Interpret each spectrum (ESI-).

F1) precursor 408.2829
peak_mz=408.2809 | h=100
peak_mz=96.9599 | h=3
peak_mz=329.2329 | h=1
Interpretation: Ion formula C24H39O5-; adduct and structure open. The selected precursor is its M+1 isotope peak. Retention 281 s. Collision energy 30.

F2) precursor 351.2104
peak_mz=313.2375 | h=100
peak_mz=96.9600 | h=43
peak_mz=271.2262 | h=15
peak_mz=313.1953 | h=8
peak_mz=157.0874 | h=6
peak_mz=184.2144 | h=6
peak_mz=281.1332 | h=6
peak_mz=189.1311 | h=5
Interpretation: Ion formula probably C18H34ClO4-. The selected precursor is its M+2 isotope peak. Estimated probability 0.65. Retention 302 s. Collision energy 30.

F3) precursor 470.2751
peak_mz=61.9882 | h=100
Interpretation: Ion formula probably C24H40NO8-. This scan alone may not settle the call. Estimated probability 0.72. Retention 295 s. Collision energy 30.

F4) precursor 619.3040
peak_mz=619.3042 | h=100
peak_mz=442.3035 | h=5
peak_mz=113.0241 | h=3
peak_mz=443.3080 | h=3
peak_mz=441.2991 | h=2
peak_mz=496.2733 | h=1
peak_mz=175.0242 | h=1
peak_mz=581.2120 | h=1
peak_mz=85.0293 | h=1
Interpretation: Small ions: 113.0241 C5H5O3-, 85.0293 C4H5O2-. Commonly read as 113.0241 (hexuronic acid or hexose fragment), though other structures fit. Retention 284 s. Collision energy 30.

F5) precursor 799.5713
peak_mz=407.2784 | h=100 | id=C24H39O5-
peak_mz=408.2823 | h=6
Interpretation: Ion formula probably C48H79O9-. Estimated probability 0.58. Retention 297 s. Collision energy 30.
Chance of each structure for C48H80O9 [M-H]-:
  CC(CCC(=O)O)C1CCC(C)C2C(O)CC3CC(OC(=O)CCC(C)C4CCC5C6C(O)CC7CC(O)CCC7(C)C6CC(O)C45C)CCC3(C)C2CC(O)C1, p=25%
  none of these, p=75%

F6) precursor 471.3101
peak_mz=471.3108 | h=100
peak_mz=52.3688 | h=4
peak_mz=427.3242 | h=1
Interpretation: Ion formula probably C29H43O5-. This scan alone may not settle the call. Retention 284 s. Collision energy 30.

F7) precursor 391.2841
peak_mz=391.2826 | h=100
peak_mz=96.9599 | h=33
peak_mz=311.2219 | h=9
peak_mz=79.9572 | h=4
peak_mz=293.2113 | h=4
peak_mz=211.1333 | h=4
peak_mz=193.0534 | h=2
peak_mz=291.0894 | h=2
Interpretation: Ion formula C24H39O4-; adduct and structure open. Another ion of the same compound would help confirm this. The spectrum may be mixed. Retention 299 s. Collision energy 30.

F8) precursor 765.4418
peak_mz=765.4394 | h=100 | id=C41H65O13- precursor
peak_mz=85.0509 | h=4
peak_mz=615.3893 | h=2 | id=C36H55O8-
peak_mz=157.0139 | h=2 | id=C6H5O5-
peak_mz=89.0242 | h=1 | id=C3H5O3-
peak_mz=113.0241 | h=1 | id=C5H5O3-
peak_mz=99.0087 | h=1 | id=C4H3O3-
peak_mz=85.0291 | h=1 | id=C4H5O2-
peak_mz=85.0437 | h=1
peak_mz=457.3658 | h=1
Interpretation: Ion formula C41H65O13-; adduct and structure open. Estimated probability 0.98. Retention 287 s. Collision energy 30.

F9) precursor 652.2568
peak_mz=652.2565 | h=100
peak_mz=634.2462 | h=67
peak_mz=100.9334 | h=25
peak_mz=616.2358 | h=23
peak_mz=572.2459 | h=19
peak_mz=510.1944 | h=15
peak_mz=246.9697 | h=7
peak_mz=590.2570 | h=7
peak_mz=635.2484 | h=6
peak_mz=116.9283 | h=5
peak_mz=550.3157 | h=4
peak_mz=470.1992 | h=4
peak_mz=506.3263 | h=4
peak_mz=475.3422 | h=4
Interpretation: Neutral losses: H2O to 634.2462, 2 H2O to 616.2358. Retention 291 s. Collision energy 30.

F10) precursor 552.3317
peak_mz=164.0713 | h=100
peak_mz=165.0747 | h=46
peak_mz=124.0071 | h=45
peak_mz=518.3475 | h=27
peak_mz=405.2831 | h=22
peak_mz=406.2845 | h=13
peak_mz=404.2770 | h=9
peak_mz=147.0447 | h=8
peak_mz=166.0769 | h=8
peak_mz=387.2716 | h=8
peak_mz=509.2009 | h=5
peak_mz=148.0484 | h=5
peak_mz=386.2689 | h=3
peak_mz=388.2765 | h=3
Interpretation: Ion formula probably C33H46NO6-. Retention 292 s. Collision energy 30.

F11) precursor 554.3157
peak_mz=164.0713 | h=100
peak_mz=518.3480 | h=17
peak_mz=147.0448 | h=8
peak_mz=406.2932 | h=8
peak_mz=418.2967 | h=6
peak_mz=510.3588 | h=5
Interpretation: Candidate ion formulas, none certain: C25H48NO12- (score 0.11, explains 64%). The spectrum may be mixed. Retention 289 s. Collision energy 30.

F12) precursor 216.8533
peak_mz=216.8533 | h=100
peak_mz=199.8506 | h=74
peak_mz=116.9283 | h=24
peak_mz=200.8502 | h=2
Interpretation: Likely inorganic or metal-containing ion. Estimated probability 0.80. Retention 287 s. Collision energy 30.

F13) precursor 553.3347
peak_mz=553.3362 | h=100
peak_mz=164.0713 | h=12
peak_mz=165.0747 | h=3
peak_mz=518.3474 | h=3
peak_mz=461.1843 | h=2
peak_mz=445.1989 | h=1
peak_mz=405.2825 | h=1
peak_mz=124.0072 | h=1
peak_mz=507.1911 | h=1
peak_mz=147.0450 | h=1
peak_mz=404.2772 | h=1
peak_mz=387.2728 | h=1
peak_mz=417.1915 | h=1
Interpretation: Ion C33H46NO6-, likely [M-H]- of C33H47NO6; structure open. The selected precursor is its M+1 isotope peak. Estimated probability 0.92. Retention 290 s. Collision energy 30.

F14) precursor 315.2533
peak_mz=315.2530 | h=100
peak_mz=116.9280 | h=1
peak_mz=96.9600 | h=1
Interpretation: Ion formula probably C18H35O4-. This scan alone may not settle the call. Retention 299 s. Collision energy 30.

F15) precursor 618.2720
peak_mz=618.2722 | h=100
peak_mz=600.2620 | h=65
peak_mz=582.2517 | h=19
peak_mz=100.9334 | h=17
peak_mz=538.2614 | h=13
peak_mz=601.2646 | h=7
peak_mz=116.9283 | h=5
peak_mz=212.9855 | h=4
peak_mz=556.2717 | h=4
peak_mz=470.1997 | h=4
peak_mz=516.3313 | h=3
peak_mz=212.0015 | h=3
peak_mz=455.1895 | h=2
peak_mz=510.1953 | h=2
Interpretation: Neutral losses: H2O to 600.2620, 2 H2O to 582.2517. Candidate ion formulas, none certain: C32H44NO9S- (score 0.14, explains 65%); C35H41ClN3O5- (score 0.10, explains 65%). Retention 289 s. Collision energy 30.

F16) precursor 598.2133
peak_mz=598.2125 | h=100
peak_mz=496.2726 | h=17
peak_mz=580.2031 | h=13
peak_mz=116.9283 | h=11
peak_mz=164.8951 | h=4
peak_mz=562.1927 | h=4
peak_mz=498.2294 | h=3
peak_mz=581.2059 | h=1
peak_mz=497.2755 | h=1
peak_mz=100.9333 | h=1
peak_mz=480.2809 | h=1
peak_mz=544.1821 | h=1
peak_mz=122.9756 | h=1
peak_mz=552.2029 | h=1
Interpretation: Neutral losses: H2O to 580.2031, 2 H2O to 562.1927. Retention 285 s. Collision energy 30.

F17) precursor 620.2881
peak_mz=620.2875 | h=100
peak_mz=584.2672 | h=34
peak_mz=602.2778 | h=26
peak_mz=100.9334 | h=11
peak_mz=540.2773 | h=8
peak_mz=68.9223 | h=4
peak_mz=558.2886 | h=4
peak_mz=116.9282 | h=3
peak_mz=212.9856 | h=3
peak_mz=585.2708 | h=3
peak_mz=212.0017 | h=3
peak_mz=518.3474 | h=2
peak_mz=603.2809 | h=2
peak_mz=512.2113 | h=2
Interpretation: Neutral losses: H2O to 602.2778, 2 H2O to 584.2672. Retention 301 s. Collision energy 30.

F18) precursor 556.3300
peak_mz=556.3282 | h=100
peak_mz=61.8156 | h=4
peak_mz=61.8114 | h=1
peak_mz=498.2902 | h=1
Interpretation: Ion formula probably C29H50NO7S-. Another ion of the same compound would help confirm this. Retention 284 s. Collision energy 30.

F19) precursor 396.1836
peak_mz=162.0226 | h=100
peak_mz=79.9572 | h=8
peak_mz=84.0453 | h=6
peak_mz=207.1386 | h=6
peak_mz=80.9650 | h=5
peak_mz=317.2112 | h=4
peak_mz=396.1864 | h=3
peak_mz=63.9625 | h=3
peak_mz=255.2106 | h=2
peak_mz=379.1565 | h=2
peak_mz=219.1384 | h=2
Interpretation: Candidate ion formulas, none certain: C20H30NO5S- (score 0.81, explains 87%). If right, neutral C20H31NO5S, [M-H]-. If C20H30NO5S-: main product ions: 317.2112 C20H29O3-, 207.1386 C13H19O2-, 162.0226 C5H8NO3S-, 84.0453 C4H6NO-, 80.9650 HO3S-. Retention 289 s. Collision energy 30.

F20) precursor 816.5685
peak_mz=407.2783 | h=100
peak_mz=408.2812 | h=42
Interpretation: Ion formula C48H79O10-; adduct and structure open. The selected precursor is its M+1 isotope peak. Estimated probability 0.96. Retention 293 s. Collision energy 30.

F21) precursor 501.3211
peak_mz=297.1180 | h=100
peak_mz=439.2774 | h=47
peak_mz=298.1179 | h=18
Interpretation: Ion formula probably C30H45O6-. This scan alone may not settle the call. The spectrum may be mixed. Retention 291 s. Collision energy 30.

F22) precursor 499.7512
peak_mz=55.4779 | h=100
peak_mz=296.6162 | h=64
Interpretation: Likely multiply charged ion. Another ion of the same compound would help confirm this. Estimated probability 0.90. The spectrum may be mixed. Retention 285 s. Collision energy 30.

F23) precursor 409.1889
peak_mz=409.1888 | h=100 | id=C18H33O8S- precursor
peak_mz=96.9599 | h=33 | id=HO4S-
peak_mz=364.2936 | h=10
Interpretation: Ion C18H33O8S-, likely [M-H]- of C18H34O8S; structure open. This scan alone may not settle the call. Estimated probability 0.91. The spectrum may be mixed. Retention 295 s. Collision energy 30.
Chance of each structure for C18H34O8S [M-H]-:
  O=C(O)CCCCCCCCC(CCCCCCCC(=O)O)OS(=O)(=O)O (in silico), p=7%
  O=C(O)CCCCCCCCCCCCCCCC(OS(=O)(=O)O)C(=O)O (in silico), p=4%
  none of these, p=89%

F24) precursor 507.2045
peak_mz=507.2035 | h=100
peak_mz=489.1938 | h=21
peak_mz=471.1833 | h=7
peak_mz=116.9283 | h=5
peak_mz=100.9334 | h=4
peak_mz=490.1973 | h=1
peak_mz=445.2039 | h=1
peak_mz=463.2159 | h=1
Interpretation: Neutral losses: H2O to 489.1938, 2 H2O to 471.1833. Candidate ion formulas, none certain: C26H35O8S- (score 0.85, explains 62%). If C26H35O8S-: fragments: 489.1938 C26H33O7S-, 471.1833 C26H31O6S-. Retention 294 s. Collision energy 30.

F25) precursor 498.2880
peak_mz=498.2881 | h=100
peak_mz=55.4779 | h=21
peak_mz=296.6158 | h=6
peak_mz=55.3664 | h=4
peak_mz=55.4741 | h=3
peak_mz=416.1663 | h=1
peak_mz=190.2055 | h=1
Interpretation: Ion formula probably C26H44NO6S-. This scan alone may not settle the call. Retention 291 s. Collision energy 30.

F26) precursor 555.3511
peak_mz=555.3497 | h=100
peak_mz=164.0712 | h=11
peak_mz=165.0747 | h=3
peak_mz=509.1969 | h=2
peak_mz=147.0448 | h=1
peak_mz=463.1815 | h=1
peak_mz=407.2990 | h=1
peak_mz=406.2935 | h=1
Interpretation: Likely Phe-CA, CC(CCC(=O)NC(Cc1ccccc1)C(=O)O)C1CCC2C3C(O)CC4CC(O)CCC4(C)C3CC(O)C12C or a close isomer (C33H49NO6, [M-H]-). Class: Steroids and steroid derivatives. The selected precursor is its M+1 isotope peak. Estimated probability 0.84. Retention 288 s. Collision energy 30.

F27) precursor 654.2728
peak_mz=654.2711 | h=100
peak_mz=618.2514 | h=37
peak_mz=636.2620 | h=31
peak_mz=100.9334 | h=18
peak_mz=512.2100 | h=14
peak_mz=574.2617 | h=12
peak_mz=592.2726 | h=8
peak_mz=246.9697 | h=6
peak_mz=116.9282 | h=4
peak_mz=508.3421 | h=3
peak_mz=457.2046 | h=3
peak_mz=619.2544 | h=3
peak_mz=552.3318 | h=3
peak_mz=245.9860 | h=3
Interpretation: Neutral losses: H2O to 636.2620, 2 H2O to 618.2514. Retention 303 s. Collision energy 30.

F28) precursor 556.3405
peak_mz=520.3632 | h=100 | id=C30H50NO6-
peak_mz=521.3668 | h=8
peak_mz=464.2025 | h=2
peak_mz=465.1944 | h=2
Interpretation: Ion formula probably C30H51ClNO6-. Another ion of the same compound would help confirm this. Estimated probability 0.66. Retention 302 s. Collision energy 30.

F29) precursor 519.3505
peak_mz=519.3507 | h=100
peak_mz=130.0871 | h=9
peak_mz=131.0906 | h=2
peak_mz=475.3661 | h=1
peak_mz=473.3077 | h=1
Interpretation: Ion C30H48NO6-, likely [M-H]- of C30H49NO6; structure open. Class: Steroids and steroid derivatives. The selected precursor is its M+1 isotope peak. Estimated probability 0.91. Retention 288 s. Collision energy 30.

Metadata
Organism: Mus musculus
MS platform: Thermo Orbitrap Exploris 120
Preparation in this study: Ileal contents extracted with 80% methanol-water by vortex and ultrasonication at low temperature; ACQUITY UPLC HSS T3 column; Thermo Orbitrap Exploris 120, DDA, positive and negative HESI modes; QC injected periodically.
Sample: extract: 80% methanol-water; time: 8 weeks; treatment: sodium fluoride (gavage); dose: 24 mg/kg; material: ileal contents; strain: C57BL/6J
Title: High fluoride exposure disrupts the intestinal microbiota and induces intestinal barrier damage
